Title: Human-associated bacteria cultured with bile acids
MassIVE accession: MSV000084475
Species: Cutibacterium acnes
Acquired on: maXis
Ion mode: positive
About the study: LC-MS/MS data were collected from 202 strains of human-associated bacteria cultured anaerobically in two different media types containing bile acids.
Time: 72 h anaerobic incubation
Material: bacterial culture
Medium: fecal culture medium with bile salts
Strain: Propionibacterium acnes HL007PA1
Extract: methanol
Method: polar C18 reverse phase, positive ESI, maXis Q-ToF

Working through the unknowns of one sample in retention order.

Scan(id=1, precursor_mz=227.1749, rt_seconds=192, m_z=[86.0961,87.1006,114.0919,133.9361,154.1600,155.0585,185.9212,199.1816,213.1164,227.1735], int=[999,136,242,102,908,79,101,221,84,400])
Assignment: Assigned ions: 199.1816 C11H23N2O+, 154.1600 C10H20N+, 114.0919 C6H12NO+, 86.0961 C5H12N+. C12H23N2O2+; most likely C12H22N2O2 as [M+H]+. No structure assigned. Class: Carboxylic acids and derivatives. Estimated probability 0.83.
Ranked candidates: Cyclo(L-leucyl-leucyl), CC(C)CC1NC(=O)C(CC(C)C)NC1=O as [M+H]+ 0.23 | Leucylleucine, CC(C)CC(N)C(=O)NC(CC(C)C)C(=O)O as [M+H-H2O]+ 0.14 | Cyclo-(Leu-Ile), CCC(C)C1N=C(O)C(CC(C)C)N=C1O as [M+H]+ 0.05 | something else 0.58

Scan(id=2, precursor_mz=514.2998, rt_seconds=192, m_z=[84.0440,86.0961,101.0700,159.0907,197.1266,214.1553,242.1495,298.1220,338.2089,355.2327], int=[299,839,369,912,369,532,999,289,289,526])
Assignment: Low-mass fragments fit 101.0700 C4H9N2O+, 86.0961 C5H12N+, 84.0440 C4H6NO+.

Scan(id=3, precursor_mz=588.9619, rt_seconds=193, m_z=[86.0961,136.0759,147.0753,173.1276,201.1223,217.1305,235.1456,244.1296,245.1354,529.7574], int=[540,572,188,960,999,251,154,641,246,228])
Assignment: Low-mass fragments fit 136.0759 C8H10NO+, 86.0961 C5H12N+.

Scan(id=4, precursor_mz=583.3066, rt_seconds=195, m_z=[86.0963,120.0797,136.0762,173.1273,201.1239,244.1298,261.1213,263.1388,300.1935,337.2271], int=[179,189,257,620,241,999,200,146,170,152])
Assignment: Low-mass fragments fit 136.0762 C8H10NO+, 86.0963 C5H12N+.

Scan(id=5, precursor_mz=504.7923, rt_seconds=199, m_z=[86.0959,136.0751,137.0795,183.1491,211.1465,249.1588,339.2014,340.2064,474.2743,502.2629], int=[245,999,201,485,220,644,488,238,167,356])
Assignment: Low-mass fragments fit 86.0959 C5H12N+.

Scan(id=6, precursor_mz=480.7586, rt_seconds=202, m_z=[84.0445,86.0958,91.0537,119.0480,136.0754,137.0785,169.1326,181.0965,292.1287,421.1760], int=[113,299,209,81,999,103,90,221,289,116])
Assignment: Low-mass fragments fit 91.0537 C7H7+, 86.0958 C5H12N+, 84.0445 C4H6NO+.

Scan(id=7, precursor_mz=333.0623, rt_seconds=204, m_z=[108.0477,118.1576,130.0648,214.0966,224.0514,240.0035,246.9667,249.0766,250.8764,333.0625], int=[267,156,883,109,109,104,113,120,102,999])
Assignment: [M+Na]+ of C12H14N4O4S; probably Sulfadimethoxine, COc1cc(NS(=O)(=O)c2ccc(N)cc2)nc(OC)n1 or a near isomer. Another ion of the same compound would help confirm this. Estimated probability 0.83.

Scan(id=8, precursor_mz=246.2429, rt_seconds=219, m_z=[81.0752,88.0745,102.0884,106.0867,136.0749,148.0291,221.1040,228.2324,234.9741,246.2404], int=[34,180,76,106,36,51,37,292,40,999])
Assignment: Mass differences fit H2O to 228.2324. Low-mass fragments fit 106.0867 C4H12NO2+.

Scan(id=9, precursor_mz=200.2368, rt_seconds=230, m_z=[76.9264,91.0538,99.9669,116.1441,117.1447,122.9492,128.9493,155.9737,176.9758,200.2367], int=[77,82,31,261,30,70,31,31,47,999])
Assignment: Best ion formula, uncertain: C13H30N+.

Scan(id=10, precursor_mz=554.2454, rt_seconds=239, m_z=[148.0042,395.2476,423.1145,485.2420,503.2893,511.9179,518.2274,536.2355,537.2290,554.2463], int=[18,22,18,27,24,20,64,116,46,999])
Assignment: Mass differences fit H2O to 536.2355.

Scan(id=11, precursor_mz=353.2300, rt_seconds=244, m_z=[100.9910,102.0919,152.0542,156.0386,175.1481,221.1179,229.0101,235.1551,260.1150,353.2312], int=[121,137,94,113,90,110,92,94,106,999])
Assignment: Best ion formula, uncertain: C20H33O5+. This scan alone may not settle the call.

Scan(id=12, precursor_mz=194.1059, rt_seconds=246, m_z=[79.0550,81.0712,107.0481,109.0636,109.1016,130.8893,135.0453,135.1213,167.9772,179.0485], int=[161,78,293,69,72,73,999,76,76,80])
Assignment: No annotation.

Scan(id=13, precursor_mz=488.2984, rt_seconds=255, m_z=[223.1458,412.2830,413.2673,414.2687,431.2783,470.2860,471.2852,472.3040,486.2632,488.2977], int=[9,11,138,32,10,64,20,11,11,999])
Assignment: Mass differences fit H2O to 470.2860, C2H5NO2 to 413.2673. [M+Na]+ of C26H43NO6; probably glycocholic acid, CC(CCC(=O)NCC(=O)O)C1CCC2C3C(O)CC4CC(O)CCC4(C)C3CC(O)C12C or a near isomer. Class: Steroids and steroid derivatives. Estimated probability 0.77.
Ranked candidates for C26H43NO6 [M+Na]+: glycocholic acid, CC(CCC(=O)NCC(=O)O)C1CCC2C3C(O)CC4CC(O)CCC4(C)C3CC(O)C12C 0.37 | CC(CCC(=O)NCC(=O)O)C1CCC2C3CC(O)C4CC(O)CCC4(C)C3CC(O)C12C 0.11 | CC(CCC(=O)NCC(=O)O)C1CCC2C3(O)CCC4CC(O)CCC4(C)C3CC(O)C12C 0.05 | something else 0.47

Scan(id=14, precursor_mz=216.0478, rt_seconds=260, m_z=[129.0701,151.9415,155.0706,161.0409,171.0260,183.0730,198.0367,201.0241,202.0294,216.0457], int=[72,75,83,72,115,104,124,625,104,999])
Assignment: Mass differences fit H2O to 198.0367, CH3NO to 171.0260. Ranked ion formulas (unconfirmed): C12H10NOS+ 0.88. If right, neutral C12H9NOS, [M+H]+. Under C12H10NOS+: fragment formulas: 198.0367 C12H8NS+, 171.0260 C11H7S+, 161.0409 C10H9S+, 129.0701 C10H9+.

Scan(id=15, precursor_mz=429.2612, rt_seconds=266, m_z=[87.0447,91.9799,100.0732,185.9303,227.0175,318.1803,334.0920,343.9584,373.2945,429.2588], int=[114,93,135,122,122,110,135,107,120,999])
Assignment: The ion is C24H38NaO5+. This scan alone may not settle the call.

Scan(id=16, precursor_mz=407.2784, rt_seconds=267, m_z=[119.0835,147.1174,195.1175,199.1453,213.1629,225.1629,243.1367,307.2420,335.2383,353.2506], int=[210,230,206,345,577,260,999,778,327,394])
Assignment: The ion is C24H39O5+. This scan alone may not settle the call. Some main peaks are unassigned, so the spectrum may be mixed.

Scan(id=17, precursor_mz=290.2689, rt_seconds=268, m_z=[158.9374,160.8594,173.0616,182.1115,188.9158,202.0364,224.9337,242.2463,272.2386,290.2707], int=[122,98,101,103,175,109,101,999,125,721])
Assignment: The ion is C16H36NO3+. This scan alone may not settle the call. Estimated probability 0.95.

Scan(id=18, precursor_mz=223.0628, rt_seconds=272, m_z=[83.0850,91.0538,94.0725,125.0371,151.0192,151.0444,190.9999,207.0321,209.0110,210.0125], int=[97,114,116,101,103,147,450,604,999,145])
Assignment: Reads as siloxane background ion. This scan alone may not settle the call. Estimated probability 0.93.

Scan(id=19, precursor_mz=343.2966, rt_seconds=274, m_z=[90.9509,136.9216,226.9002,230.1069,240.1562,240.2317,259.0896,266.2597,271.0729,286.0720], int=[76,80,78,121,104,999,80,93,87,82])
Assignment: Best ion formula, uncertain: C19H39N2O3+. Class: Carboxylic acids and derivatives. Estimated probability 0.72.

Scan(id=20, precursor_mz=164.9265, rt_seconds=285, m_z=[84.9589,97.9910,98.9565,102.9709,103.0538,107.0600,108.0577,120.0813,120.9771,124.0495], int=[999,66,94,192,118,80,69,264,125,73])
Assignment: Mass differences fit HPO3 to 84.9589.

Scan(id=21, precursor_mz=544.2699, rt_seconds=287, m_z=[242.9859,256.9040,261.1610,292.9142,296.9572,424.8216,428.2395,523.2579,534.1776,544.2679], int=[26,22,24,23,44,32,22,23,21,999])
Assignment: Best ion formula, uncertain: C31H39NNaO6+. This scan alone may not settle the call.

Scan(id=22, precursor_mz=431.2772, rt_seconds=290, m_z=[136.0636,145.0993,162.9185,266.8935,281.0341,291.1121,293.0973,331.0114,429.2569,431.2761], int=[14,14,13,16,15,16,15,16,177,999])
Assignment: The ion is C24H40NaO5+. This scan alone may not settle the call.

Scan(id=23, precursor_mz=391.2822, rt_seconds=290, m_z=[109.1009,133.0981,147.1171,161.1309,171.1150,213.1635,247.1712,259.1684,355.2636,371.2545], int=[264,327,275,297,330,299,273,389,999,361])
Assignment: Peaks explained: 355.2636 C24H35O2+, 259.1684 C17H23O2+, 213.1635 C16H21+. Best ion formula, uncertain: C24H39O4+.

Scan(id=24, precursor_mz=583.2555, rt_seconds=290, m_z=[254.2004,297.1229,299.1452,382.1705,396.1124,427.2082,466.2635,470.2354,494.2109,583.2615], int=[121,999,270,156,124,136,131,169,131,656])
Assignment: Not annotated.

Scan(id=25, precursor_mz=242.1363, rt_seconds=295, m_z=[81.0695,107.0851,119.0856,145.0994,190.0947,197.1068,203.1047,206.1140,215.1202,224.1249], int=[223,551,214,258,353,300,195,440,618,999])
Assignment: Mass differences fit H2O to 224.1249, 2 H2O to 206.1140. Low-mass fragments fit 107.0851 C8H11+, 81.0695 C6H9+.

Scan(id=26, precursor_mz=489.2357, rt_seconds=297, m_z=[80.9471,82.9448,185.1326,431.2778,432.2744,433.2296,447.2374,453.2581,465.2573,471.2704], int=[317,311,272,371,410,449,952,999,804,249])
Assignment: Mass differences fit HCl to 453.2581.

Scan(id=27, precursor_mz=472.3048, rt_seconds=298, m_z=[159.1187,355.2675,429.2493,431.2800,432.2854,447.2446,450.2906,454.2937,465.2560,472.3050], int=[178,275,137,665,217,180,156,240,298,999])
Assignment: Mass differences fit H2O to 454.2937. Best ion formula, uncertain: C28H42NO5+. This scan alone may not settle the call.

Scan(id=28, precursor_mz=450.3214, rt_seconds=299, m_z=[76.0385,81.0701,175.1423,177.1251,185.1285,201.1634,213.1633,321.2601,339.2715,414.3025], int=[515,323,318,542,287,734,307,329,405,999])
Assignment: Main product ions: 414.3025 C26H40NO3+, 201.1634 C15H21+, 81.0701 C6H9+, 76.0385 C2H6NO2+. [M+H]+ of C26H43NO5; best candidate, uncertain: glycodeoxycholic acid, CC(CCC(=O)NCC(=O)O)C1CCC2C3CCC4CC(O)CCC4(C)C3CC(O)C12C.

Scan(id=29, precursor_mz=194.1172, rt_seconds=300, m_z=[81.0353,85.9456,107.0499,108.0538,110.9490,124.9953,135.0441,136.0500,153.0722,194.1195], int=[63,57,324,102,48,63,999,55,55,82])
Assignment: Mass differences fit C3H9N to 135.0441. The ion is C11H16NO2+. This scan alone may not settle the call. Estimated probability 0.97.

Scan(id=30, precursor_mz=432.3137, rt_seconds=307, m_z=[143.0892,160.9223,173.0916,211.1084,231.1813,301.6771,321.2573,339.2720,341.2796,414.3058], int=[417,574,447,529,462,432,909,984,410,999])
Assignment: Best ion formula, uncertain: C26H42NO4+. This scan alone may not settle the call.
